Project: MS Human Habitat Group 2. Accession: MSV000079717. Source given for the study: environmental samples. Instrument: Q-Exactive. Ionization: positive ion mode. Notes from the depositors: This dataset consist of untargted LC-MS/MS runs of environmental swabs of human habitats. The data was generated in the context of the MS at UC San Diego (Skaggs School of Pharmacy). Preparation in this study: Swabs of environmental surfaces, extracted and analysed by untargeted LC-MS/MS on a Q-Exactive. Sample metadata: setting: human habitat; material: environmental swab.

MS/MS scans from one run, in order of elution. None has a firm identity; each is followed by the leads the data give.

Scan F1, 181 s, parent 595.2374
151.039 (100)(C8H7O3+) 265.143 (21)(C15H21O4+) 169.049 (13)(C8H9O4+) 152.042 (9) 313.091 (8)(C14H17O8+) 295.081 (5)(C14H15O7+) 111.044 (5)(C6H7O2+) 193.086 (5)(C11H13O3+) 247.133 (4) 266.146 (4) 125.060 (3) 139.039 (3) 97.029 (2) 181.049 (2) 187.112 (2) 109.029 (2)
Assignment: Best ion formula, uncertain: C29H39O13+.

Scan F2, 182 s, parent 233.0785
233.079 (100)(C11H14NaO4+ (precursor)) 109.026 (34)(C4H6NaO2+) 157.101 (22) 175.112 (21) 147.079 (17)(C8H12NaO+ (C3H2O3 lost)) 105.070 (16)(C8H9+) 145.101 (14) 81.070 (14)(C6H9+) 173.096 (14) 123.081 (14) 93.070 (13)(C7H9+) 107.086 (11)(C8H11+) 133.101 (11) 119.086 (11)(C9H11+) 173.133 (10) 159.117 (10) 131.086 (10)(C10H11+) 109.065 (9)(C7H9O+)
Assignment: Tentatively 2-(2-Hydroxyethoxy)ethyl benzoate, O=C(OCCOCCO)c1ccccc1 (C11H14O4, [M+Na]+). Class: Benzene and substituted derivatives. This ion alone may not settle the call.

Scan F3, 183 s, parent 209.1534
149.060 (100) 105.034 (50)(C7H5O+) 191.106 (40) 111.044 (32)(C6H7O2+ (C7H14 lost)) 163.112 (32)(C11H15O+ (C2H6O lost)) 145.101 (27)(C11H13+ (C2H8O2 lost)) 109.065 (25)(C7H9O+) 83.050 (23)(C5H7O+) 93.070 (23)(C7H9+) 99.044 (21)(C5H7O2+) 153.091 (18)(C9H13O2+ (C4H8 lost)) 111.081 (18)(C7H11O+ (C6H10O lost)) 107.086 (17)(C8H11+) 133.101 (17)(C10H13+ (C3H8O2 lost)) 135.117 (16)(C10H15+ (C3H6O2 lost)) 151.112 (14)(C10H15O+ (C3H6O lost)) 153.127 (14)(C10H17O+ (C3H4O lost)) 119.086 (14)(C9H11+ (C4H10O2 lost))
Assignment: Likely formula C13H20O2 ([M+H]+, ion C13H21O2+).
Candidates for C13H20O2 [M+H]+, with the chance of each: CC(=O)C=CC12OC1(C)CCCC2(C)C: 0.07; CC1=CC(=O)CC(C)(C)C1C=CC(C)O: 0.06; something else: 0.87

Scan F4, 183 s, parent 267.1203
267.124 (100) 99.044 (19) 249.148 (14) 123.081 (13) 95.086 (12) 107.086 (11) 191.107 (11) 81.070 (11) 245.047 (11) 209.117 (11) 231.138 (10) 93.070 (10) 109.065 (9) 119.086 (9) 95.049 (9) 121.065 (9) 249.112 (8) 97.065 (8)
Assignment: Fragments with one fitting formula: 109.065 C7H9O+, 107.086 C8H11+, 99.044 C5H7O2+, 97.065 C6H9O+, 95.086 C7H11+, 95.049 C6H7O+, 93.070 C7H9+, 81.070 C6H9+. No confident formula. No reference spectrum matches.

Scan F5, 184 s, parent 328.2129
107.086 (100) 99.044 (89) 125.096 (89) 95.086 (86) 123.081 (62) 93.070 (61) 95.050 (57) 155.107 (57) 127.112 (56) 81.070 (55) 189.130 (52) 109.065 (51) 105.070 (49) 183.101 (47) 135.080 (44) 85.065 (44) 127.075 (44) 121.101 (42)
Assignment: Fragments with one fitting formula: 121.101 C9H13+, 107.086 C8H11+, 105.070 C8H9+, 99.044 C5H7O2+, 95.086 C7H11+, 95.050 C6H7O+, 93.070 C7H9+, 85.065 C5H9O+, 81.070 C6H9+. Formula candidates: C17H30NO5+ (95% of fragment height). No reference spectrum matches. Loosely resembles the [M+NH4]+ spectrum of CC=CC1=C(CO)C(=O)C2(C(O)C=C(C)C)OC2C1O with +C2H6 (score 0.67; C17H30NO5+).

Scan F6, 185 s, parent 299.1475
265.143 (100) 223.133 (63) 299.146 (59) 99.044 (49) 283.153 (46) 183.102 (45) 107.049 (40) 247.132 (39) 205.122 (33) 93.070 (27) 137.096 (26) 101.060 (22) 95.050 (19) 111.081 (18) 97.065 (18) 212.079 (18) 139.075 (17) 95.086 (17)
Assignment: Mass differences fit C6H10O5 to 137.096. Fragments with one fitting formula: 101.060 C5H9O2+, 99.044 C5H7O2+, 97.065 C6H9O+, 95.086 C7H11+, 95.050 C6H7O+, 93.070 C7H9+. Formula candidates: C15H23O6+ (96% of fragment height). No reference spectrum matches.

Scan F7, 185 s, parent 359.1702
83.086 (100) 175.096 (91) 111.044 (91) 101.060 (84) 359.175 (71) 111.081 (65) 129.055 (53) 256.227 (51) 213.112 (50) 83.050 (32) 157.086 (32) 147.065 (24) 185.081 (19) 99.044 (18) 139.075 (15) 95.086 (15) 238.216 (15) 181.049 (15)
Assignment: Mass differences fit C6H10O4 to 213.112. Formula candidates: C17H27O8+ (91% of fragment height). The first would be C17H26O8 as [M+H]+. Under C17H27O8+: assigned ions: 213.112 C11H17O4+, 185.081 C9H13O4+, 181.049 C9H9O4+, 175.096 C8H15O4+, 157.086 C8H13O3+, 147.065 C6H11O4+, 139.075 C8H11O2+, 129.055 C6H9O3+, 111.081 C7H11O+, 111.044 C6H7O2+, 101.060 C5H9O2+, 99.044 C5H7O2+, 95.086 C7H11+, 83.086 C6H11+, 83.050 C5H7O+. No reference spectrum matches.

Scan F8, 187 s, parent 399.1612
399.161 (100)(C17H28NaO9+ (precursor)) 89.060 (11)(C4H9O2+) 99.044 (10)(C5H7O2+) 133.086 (7)(C6H13O3+) 109.065 (6)(C7H9O+) 111.081 (6)(C7H11O+) 95.086 (6)(C7H11+) 95.050 (5)(C6H7O+) 107.086 (5)(C8H11+) 125.096 (5) 123.081 (5) 93.070 (4)(C7H9+) 135.080 (4) 101.060 (4)(C5H9O2+) 181.049 (4)(C9H9O4+) 253.105 (4)(C11H18NaO5+) 149.096 (4)(C10H13O+) 81.070 (4)(C6H9+)
Assignment: Likely formula C17H28O9 ([M+Na]+, ion C17H28NaO9+). This ion alone may not settle the call.

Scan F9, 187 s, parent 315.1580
279.137 (100)(C19H19O2+ (2 H2O lost)) 211.075 (76)(C14H11O2+) 149.060 (33)(C9H9O2+) 225.091 (32)(C15H13O2+ (C4H10O2 lost)) 237.091 (27)(C16H13O2+ (C3H10O2 lost)) 280.146 (24)(C19H20O2+•) 112.076 (23) 107.049 (19)(C7H7O+) 125.096 (18) 109.065 (18)(C7H9O+) 254.211 (17) 81.070 (15)(C6H9+) 189.114 (14) 212.078 (13) 241.086 (12)(C15H13O3+ (C4H10O lost)) 95.050 (12)(C6H7O+) 131.049 (11)(C9H7O+) 107.086 (11)(C8H11+)
Assignment: Likely formula C19H22O4 ([M+H]+, ion C19H23O4+).
Candidates for C19H22O4 [M+H]+, with the chance of each: Oc1ccc2cc1Oc1ccc(cc1)CCC(O)CC(O)CC2: 0.15; Oc1ccc2cc1Oc1ccc(cc1)CCCCC(O)C(O)C2 (in silico): 0.05; something else: 0.80

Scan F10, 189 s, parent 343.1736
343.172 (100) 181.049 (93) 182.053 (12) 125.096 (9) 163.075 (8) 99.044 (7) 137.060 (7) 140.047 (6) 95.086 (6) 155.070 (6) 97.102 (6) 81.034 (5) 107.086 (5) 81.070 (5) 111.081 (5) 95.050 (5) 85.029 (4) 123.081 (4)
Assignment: Fragments with one fitting formula: 111.081 C7H11O+, 107.086 C8H11+, 99.044 C5H7O2+, 97.102 C7H13+, 95.086 C7H11+, 95.050 C6H7O+, 81.070 C6H9+, 81.034 C5H5O+. Formula candidates: C17H27O7+ (90% of fragment height). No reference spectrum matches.

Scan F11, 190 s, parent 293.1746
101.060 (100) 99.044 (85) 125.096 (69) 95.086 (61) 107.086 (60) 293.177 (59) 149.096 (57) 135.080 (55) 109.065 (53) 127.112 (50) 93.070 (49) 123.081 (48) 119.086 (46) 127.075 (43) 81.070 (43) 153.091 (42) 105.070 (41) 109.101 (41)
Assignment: Formula candidates: C17H25O4+ (100% of fragment height). The first would be C17H24O4 as [M+H]+. Under C17H25O4+: fragment formulas: 153.091 C9H13O2+, 149.096 C10H13O+, 127.112 C8H15O+, 127.075 C7H11O2+, 119.086 C9H11+, 109.101 C8H13+, 109.065 C7H9O+, 107.086 C8H11+, 105.070 C8H9+, 101.060 C5H9O2+, 99.044 C5H7O2+, 95.086 C7H11+, 93.070 C7H9+, 81.070 C6H9+. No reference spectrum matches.

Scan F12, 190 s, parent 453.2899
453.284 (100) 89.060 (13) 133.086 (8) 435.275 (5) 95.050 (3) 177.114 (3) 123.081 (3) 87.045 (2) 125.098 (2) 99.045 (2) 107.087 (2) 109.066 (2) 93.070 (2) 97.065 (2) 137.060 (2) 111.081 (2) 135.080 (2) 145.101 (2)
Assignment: Fragments with one fitting formula: 145.101 C11H13+, 99.045 C5H7O2+, 97.065 C6H9O+, 95.050 C6H7O+, 93.070 C7H9+, 89.060 C4H9O2+, 87.045 C4H7O2+. No confident formula. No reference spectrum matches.

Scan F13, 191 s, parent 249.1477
249.150 (100)(C15H21O3+ (precursor)) 99.044 (23)(C5H7O2+) 145.101 (20)(C11H13+) 93.070 (19)(C7H9+) 105.070 (19)(C8H9+) 107.086 (18)(C8H11+) 133.101 (18)(C10H13+) 109.065 (17)(C7H9O+) 95.086 (17)(C7H11+) 191.107 (17)(C12H15O2+ (C3H6O lost)) 123.081 (16) 81.070 (16)(C6H9+) 131.086 (14)(C10H11+) 119.086 (14)(C9H11+) 95.050 (13)(C6H7O+) 135.080 (13) 85.065 (13)(C5H9O+) 125.096 (13)
Assignment: Best ion formula, uncertain: C15H21O3+. A better scan would help confirm this.

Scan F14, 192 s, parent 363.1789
215.127 (100)(C11H19O4+) 117.091 (37)(C6H13O2+) 99.044 (26)(C5H7O2+) 125.096 (24) 349.200 (17) 107.086 (16)(C8H11+) 165.090 (16)(C10H13O2+) 216.131 (14) 93.070 (14)(C7H9+) 109.065 (14)(C7H9O+) 123.081 (13) 95.050 (12)(C6H7O+) 95.086 (11)(C7H11+) 135.080 (11) 97.065 (10)(C6H9O+) 97.102 (10)(C7H13+) 307.156 (10)(C17H23O5+ (C3H4O lost)) 175.133 (10)(C9H19O3+)
Assignment: Best ion formula, uncertain: C20H27O6+. The call may need more than this one scan.

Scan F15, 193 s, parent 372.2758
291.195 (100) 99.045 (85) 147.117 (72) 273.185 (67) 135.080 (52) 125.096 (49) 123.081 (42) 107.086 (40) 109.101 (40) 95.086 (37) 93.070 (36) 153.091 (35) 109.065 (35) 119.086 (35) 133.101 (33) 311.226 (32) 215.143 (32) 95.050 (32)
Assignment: Fragments with one fitting formula: 147.117 C11H15+, 133.101 C10H13+, 119.086 C9H11+, 109.101 C8H13+, 107.086 C8H11+, 99.045 C5H7O2+, 95.086 C7H11+, 95.050 C6H7O+, 93.070 C7H9+. Formula candidates: C20H38NO5+ (91% of fragment height). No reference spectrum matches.

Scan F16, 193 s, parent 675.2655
151.039 (100)(C8H7O3+) 169.049 (13)(C8H9O4+) 137.060 (12)(C8H9O2+) 152.042 (10) 313.092 (8)(C14H17O8+) 163.075 (5)(C10H11O2+) 125.060 (4)(C7H9O2+) 295.080 (4) 81.034 (4) 181.049 (3) 111.045 (2) 85.029 (2) 89.060 (2) 133.065 (2)
Assignment: Tentatively COc1cc(CC(CO)C(CO)Cc2ccc(OC3OC(COC(=O)c4ccc(O)c(OC)c4)C(O)C(O)C3O)c(OC)c2)ccc1O or a related isomer (C34H42O14, [M+H]+). Class: Lignan glycosides.
Candidates for C34H42O14 [M+H]+, with the chance of each: COc1cc(CC(CO)C(CO)Cc2ccc(OC3OC(COC(=O)c4ccc(O)c(OC)c4)C(O)C(O)C3O)c(OC)c2)ccc1O: 0.41; something else: 0.59

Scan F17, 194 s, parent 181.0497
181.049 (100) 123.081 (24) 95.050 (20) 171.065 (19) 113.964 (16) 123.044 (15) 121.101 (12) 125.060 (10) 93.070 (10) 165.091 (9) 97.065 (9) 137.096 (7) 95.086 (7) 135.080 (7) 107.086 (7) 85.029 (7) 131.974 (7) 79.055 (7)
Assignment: The ion is C9H9O4+. May be an in-source fragment.

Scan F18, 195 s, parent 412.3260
117.091 (100)(C6H13O2+) 175.133 (38)(C9H19O3+) 125.096 (35) 367.269 (34)(C18H39O7+ (C2H7N lost)) 99.044 (32)(C5H7O2+) 123.081 (26) 107.086 (25)(C8H11+) 109.065 (23)(C7H9O+) 153.091 (21)(C9H13O2+) 127.112 (21)(C8H15O+) 95.086 (20)(C7H11+) 93.070 (19)(C7H9+) 95.050 (19)(C6H7O+) 163.112 (19)(C11H15O+) 149.096 (18)(C10H13O+) 135.080 (18) 127.075 (18)(C7H11O2+) 155.107 (18)(C9H15O2+)
Assignment: Best ion formula, uncertain: C20H46NO7+.
Candidates for C20H42O7 [M+NH4]+, with the chance of each: CCOCC(C)OCC(C)OCC(C)OCC(C)OCC(C)OCC(C)O: 0.20; CCOC(C)COC(C)COC(C)COC(C)COC(C)COC(C)CO: 0.09; something else: 0.71

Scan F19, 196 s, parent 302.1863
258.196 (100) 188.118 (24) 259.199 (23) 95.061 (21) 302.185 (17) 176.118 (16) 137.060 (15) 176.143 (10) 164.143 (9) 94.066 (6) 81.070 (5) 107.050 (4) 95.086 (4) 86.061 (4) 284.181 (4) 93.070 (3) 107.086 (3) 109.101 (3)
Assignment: Mass differences fit CO2 to 258.196. Formula candidates: C17H24N3O2+ (83% of fragment height). The first would be C17H23N3O2 as [M+H]+. Under C17H24N3O2+: peaks explained: 258.196 C16H24N3+, 188.118 C11H14N3+, 176.143 C12H18N+, 176.118 C10H14N3+, 164.143 C11H18N+, 137.060 C8H9O2+, 107.050 C7H7O+, 95.086 C7H11+, 95.061 C5H7N2+, 94.066 C6H8N+, 81.070 C6H9+. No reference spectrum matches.

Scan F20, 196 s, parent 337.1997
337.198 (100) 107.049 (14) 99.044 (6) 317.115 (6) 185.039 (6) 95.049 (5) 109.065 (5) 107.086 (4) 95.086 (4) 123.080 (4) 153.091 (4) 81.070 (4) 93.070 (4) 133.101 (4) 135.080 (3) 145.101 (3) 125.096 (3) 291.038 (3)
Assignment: Fragments with one fitting formula: 145.101 C11H13+, 133.101 C10H13+, 109.065 C7H9O+, 107.086 C8H11+, 107.049 C7H7O+, 99.044 C5H7O2+, 95.086 C7H11+, 95.049 C6H7O+, 93.070 C7H9+, 81.070 C6H9+. No confident formula. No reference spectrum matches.

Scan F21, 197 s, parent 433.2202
107.049 (100)(C7H7O+) 131.049 (42)(C9H7O+) 187.112 (33)(C13H15O+) 307.169 (32)(C21H23O2+) 245.138 (27)(C12H21O5+) 227.127 (25)(C12H19O4+) 125.096 (25) 173.096 (23)(C12H13O+) 133.065 (19)(C9H9O+) 181.050 (19)(C9H9O4+) 189.114 (17) 167.070 (16)(C9H11O3+) 147.080 (16)(C10H11O+) 159.080 (15)(C11H11O+) 121.065 (14)(C8H9O+) 97.102 (13)(C7H13+) 99.044 (13)(C5H7O2+) 213.128 (12)(C15H17O+)
Assignment: Likely formula C24H32O7 ([M+H]+, ion C24H33O7+).

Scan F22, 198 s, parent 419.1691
330.109 (100)(C18H18O6+•) 315.086 (61)(C17H15O6+) 167.070 (56)(C9H11O3+) 205.086 (31)(C12H13O3+) 331.113 (29) 217.086 (25)(C13H13O3+) 173.060 (20)(C11H9O2+) 383.148 (17)(C22H23O6+ (2 H2O lost)) 316.089 (15) 247.096 (14)(C14H15O4+) 107.049 (10)(C7H7O+) 351.121 (10)(C21H19O5+ (CH8O3 lost)) 343.117 (9)(C19H19O6+ (C3H8O2 lost)) 168.073 (7) 159.080 (7)(C11H11O+) 145.065 (7)(C10H9O+) 323.126 (6) 187.075 (6)(C12H11O2+)
Assignment: Likely syringaresinol, COc1cc(C2OCC3C(c4cc(OC)c(O)c(OC)c4)OCC23)cc(OC)c1O or a close isomer (C22H26O8, [M+H]+).
Candidates for C22H26O8 [M+H]+, with the chance of each: syringaresinol, COc1cc(C2OCC3C(c4cc(OC)c(O)c(OC)c4)OCC23)cc(OC)c1O: 0.33; something else: 0.67

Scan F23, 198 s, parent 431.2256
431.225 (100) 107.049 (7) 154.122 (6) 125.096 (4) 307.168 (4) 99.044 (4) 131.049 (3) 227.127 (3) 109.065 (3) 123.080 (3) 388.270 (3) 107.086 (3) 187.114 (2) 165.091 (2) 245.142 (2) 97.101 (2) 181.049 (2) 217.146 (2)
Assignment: Fragments with one fitting formula: 107.086 C8H11+, 107.049 C7H7O+, 99.044 C5H7O2+, 97.101 C7H13+. No confident formula. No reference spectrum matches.

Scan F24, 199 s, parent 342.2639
342.263 (100)(C19H36NO4+ (precursor)) 181.049 (58) 123.117 (25)(C9H15+) 95.086 (17)(C7H11+) 140.143 (14)(C9H18N+) 81.070 (13)(C6H9+) 107.049 (13)(C7H7O+) 137.060 (12)(C8H9O2+) 99.044 (12)(C5H7O2+) 109.065 (10)(C7H9O+) 125.096 (9) 166.063 (9)(C9H10O3+•) 131.049 (8)(C9H7O+) 133.028 (8)(C8H5O2+) 325.142 (7) 107.086 (7)(C8H11+) 101.060 (7)(C5H9O2+) 165.055 (7)(C9H9O3+)
Assignment: Best ion formula, uncertain: C19H36NO4+.

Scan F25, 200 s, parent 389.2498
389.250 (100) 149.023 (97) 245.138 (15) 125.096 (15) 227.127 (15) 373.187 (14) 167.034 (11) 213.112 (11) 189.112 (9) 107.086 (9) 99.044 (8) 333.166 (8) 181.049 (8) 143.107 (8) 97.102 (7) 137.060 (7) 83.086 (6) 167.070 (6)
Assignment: Fragments with one fitting formula: 107.086 C8H11+, 99.044 C5H7O2+, 97.102 C7H13+, 83.086 C6H11+. No confident formula. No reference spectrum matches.
